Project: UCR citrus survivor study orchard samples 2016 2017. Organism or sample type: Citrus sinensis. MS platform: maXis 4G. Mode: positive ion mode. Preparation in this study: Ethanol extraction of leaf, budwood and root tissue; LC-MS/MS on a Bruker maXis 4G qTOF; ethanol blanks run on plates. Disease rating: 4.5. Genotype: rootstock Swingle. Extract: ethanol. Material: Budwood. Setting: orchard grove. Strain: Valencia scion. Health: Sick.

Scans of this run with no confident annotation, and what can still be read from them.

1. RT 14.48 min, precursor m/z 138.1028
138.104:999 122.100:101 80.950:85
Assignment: Ion formula C7H12N3+; adduct and structure open. A better scan would help confirm this.

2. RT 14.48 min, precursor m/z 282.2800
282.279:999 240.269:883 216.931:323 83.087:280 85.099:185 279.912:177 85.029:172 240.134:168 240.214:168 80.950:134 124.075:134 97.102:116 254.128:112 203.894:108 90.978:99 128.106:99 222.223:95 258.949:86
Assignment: Tentative composition C18H36NO+.

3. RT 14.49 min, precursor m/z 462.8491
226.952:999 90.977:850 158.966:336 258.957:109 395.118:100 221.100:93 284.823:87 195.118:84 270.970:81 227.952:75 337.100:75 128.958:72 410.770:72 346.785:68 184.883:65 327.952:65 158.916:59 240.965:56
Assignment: Likely inorganic or metal-containing ion.

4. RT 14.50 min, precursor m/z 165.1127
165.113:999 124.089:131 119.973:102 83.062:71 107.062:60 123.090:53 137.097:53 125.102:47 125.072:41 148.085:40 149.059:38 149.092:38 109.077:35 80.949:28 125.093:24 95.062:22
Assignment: Ion formula C8H13N4+; adduct and structure open. A better scan would help confirm this.

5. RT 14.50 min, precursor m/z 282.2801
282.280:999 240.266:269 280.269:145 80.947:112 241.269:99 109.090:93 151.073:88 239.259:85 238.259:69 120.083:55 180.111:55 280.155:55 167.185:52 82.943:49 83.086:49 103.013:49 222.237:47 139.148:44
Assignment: Tentative composition C18H36NO+. A better scan would help confirm this.

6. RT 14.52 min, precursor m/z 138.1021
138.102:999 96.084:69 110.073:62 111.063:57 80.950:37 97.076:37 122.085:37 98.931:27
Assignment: Ion formula C7H12N3+; adduct and structure open. A better scan would help confirm this.

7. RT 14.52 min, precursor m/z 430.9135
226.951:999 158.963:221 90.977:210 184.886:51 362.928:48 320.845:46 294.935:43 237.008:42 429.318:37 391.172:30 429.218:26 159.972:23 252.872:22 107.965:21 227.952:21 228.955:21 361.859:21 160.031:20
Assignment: Likely inorganic or metal-containing ion.

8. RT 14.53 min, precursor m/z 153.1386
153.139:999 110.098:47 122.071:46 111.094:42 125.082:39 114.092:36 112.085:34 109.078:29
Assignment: Ion formula C9H17N2+; adduct and structure open. A better scan would help confirm this.
